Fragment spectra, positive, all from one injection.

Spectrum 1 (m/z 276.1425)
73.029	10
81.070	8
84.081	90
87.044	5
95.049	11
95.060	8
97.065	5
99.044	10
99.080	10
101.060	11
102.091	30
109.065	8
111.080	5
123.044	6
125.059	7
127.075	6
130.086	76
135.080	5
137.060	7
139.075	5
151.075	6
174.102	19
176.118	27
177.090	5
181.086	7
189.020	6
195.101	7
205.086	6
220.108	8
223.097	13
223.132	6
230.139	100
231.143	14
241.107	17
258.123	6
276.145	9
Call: C12H22NO6+; most likely C12H21NO6 as [M+H]+. No structure assigned. Observed at 1.3 min.

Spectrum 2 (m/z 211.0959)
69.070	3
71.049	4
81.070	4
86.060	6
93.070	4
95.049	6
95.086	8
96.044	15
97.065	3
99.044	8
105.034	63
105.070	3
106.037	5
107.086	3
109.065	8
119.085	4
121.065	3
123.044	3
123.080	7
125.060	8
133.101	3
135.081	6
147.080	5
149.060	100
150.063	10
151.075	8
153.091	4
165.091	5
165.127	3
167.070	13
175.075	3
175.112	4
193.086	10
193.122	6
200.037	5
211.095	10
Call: Fragment formulas: 167.070 C9H11O3+, 149.060 C9H9O2+, 105.034 C7H5O+. [M+H]+ of C11H14O4, probably 2-(2-Hydroxyethoxy)ethyl benzoate, O=C(OCCOCCO)c1ccccc1. Observed at 1.3 min.
Possible structures for C11H14O4 [M+H]+ (probability): 0.71 2-(2-Hydroxyethoxy)ethyl benzoate, O=C(OCCOCCO)c1ccccc1; 0.29 none of these

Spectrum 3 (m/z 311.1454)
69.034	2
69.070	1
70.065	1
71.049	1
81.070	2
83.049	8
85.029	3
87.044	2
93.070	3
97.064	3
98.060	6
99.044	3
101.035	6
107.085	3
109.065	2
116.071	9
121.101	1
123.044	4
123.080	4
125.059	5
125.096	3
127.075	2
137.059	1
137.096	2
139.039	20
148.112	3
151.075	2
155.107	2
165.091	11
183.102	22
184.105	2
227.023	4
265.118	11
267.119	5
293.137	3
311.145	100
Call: Best ion formula, uncertain: C14H24NaO6+. A better scan would help confirm this. Observed at 1.4 min.

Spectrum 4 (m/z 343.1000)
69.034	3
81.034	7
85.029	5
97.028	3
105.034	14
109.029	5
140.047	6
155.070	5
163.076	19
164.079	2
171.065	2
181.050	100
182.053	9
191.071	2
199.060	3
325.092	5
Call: Tentatively COc1cc(C(=O)OCC2OC(O)C(O)C(O)C2O)cc(OC)c1O or a related isomer (C15H20O10, [M+H-H2O]+). Observed at 1.4 min.
Possible structures (probability): 0.55 COc1cc(C(=O)OCC2OC(O)C(O)C(O)C2O)cc(OC)c1O as [M+H-H2O]+; 0.09 Benzoic acid + 1O, 2MeO, O-Hex, COc1cc(C(=O)OC2OC(CO)C(O)C(O)C2O)cc(OC)c1O as [M+H-H2O]+; 0.03 COc1cc2cc(OC)c1OC1OC(COC2=O)C(O)C(O)C1O as [M+H]+; 0.33 none of these

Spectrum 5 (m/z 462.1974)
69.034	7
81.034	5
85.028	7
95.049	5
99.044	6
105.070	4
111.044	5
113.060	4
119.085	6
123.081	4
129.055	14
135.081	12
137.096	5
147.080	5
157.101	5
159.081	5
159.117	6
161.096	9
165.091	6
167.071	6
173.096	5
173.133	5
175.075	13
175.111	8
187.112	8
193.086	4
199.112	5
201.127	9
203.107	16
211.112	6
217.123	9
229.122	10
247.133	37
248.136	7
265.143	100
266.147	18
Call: C20H32NO11+; most likely C20H28O11 as [M+NH4]+. No structure assigned. A better scan would help confirm this. Observed at 1.4 min.

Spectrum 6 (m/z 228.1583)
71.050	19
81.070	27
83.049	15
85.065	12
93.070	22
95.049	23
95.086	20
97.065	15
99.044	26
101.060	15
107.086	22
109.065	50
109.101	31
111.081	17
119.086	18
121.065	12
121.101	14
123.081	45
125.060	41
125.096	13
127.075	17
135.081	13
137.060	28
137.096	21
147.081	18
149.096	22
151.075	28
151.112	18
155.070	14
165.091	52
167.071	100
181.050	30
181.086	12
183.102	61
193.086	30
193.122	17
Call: Peaks explained: 183.102 C10H15O3+, 165.091 C10H13O2+, 125.060 C7H9O2+, 109.065 C7H9O+. C12H22NO3+; most likely C12H18O3 as [M+NH4]+. No structure assigned. Observed at 1.4 min.

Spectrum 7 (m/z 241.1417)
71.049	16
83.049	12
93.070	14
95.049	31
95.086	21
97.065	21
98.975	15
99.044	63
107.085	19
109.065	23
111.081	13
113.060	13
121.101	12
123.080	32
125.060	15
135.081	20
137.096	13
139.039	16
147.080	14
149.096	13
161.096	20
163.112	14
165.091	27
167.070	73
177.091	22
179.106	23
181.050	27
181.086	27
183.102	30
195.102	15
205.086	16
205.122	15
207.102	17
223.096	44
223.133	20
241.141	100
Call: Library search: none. No formula scored well. Fragments with one fitting formula: 107.085 C8H11+, 95.086 C7H11+, 71.049 C4H7O+. Observed at 1.4 min.

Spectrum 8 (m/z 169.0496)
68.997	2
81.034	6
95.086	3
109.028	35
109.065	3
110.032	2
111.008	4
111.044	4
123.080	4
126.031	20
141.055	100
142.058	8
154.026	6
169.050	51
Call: Fragments: 141.055 C7H9O3+, 109.028 C6H5O2+, 81.034 C5H5O+. C8H9O4+; most likely C8H8O4 as [M+H]+. No structure assigned. Observed at 1.4 min.
Possible structures for C8H8O4 [M+H]+ (probability): 0.30 2,6-Dimethoxyquinone, COC1=CC(=O)C=C(OC)C1=O; 0.17 2,5-Dimethoxy-1,4-benzoquinone, COC1=CC(=O)C(OC)=CC1=O; 0.09 4,5-dimethoxycyclohexa-3,5-diene-1,2-dione, COC1=CC(=O)C(=O)C=C1OC; 0.05 3,5-dimethoxycyclohexa-3,5-diene-1,2-dione, COC1=CC(=O)C(=O)C(OC)=C1; 0.39 none of these

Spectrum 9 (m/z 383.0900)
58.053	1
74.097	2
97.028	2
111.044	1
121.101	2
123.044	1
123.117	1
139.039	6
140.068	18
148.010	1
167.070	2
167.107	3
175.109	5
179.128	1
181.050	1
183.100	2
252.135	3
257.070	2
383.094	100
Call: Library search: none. No formula scored well. Fragments with one fitting formula: 123.117 C9H15+, 74.097 C4H12N+. Observed at 1.4 min.

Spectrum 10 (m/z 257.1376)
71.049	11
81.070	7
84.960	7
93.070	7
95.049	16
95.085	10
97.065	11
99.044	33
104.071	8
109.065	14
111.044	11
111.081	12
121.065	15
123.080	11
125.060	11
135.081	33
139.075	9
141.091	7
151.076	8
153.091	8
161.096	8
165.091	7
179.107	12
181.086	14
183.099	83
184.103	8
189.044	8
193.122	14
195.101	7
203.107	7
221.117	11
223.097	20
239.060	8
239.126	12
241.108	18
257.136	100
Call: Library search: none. No formula scored well. Losses from the precursor: H2O to 239.126, 2 H2O to 221.117, CH2O2 + H2O to 193.122, C6H10O4 to 111.081. Fragments with one fitting formula: 125.060 C7H9O2+, 95.085 C7H11+, 71.049 C4H7O+. Observed at 1.4 min.

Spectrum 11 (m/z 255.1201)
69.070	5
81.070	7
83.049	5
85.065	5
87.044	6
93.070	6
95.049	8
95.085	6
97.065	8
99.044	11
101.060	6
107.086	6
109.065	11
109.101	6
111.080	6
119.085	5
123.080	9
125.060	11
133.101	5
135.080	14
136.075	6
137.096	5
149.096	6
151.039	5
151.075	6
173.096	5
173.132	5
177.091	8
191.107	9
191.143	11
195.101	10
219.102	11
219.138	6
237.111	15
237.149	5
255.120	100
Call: C11H20NaO5+; most likely C11H20O5 as [M+Na]+. No structure assigned. A better scan would help confirm this. Observed at 1.4 min.

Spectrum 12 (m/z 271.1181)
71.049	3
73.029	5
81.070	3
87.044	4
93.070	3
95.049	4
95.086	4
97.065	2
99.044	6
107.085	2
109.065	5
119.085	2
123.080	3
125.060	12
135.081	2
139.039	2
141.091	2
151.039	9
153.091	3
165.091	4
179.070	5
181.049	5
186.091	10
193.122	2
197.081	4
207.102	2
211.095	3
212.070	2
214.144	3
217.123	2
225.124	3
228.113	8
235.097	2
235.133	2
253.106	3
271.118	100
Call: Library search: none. No formula scored well. Losses from the precursor: HNCO to 228.113, C6H10O4 to 125.060, C6H10O5 to 109.065, C6H8O6 to 95.086. Fragments with one fitting formula: 95.086 C7H11+, 87.044 C4H7O2+, 73.029 C3H5O2+. Observed at 1.4 min.

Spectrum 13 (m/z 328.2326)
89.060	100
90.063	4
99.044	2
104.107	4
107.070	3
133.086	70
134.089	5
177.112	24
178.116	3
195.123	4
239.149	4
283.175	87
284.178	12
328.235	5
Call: [M+NH4]+ of C14H30O7; best candidate, uncertain: CCOCCOCCOCCOCCOCCOCCO. Observed at 1.5 min.
Possible structures for C14H30O7 [M+NH4]+ (probability): 0.62 CCOCCOCCOCCOCCOCCOCCO; 0.38 none of these

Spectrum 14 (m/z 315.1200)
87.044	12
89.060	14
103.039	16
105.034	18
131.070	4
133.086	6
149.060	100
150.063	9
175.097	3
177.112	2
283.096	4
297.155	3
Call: Best ion formula, uncertain: C16H20NaO5+. Another ion of the same compound would help confirm this. Observed at 1.5 min.

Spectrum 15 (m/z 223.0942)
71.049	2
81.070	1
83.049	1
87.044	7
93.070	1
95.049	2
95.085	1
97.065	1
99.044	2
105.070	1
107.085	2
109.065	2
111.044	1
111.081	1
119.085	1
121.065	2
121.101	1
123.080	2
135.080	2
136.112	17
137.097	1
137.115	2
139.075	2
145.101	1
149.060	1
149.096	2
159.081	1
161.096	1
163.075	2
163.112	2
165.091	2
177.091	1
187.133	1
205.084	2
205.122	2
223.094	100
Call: Best ion formula, uncertain: C10H16NaO4+. Observed at 1.5 min.

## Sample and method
Organism or sample type: Homo sapiens
MS platform: Q Exactive
Method: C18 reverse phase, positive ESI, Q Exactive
Material: oral cavity swab
Time: day 4
Extract: ethanol-water (9:1)
Keywords: SEED, untargeted metabolomics, fecal
Accession: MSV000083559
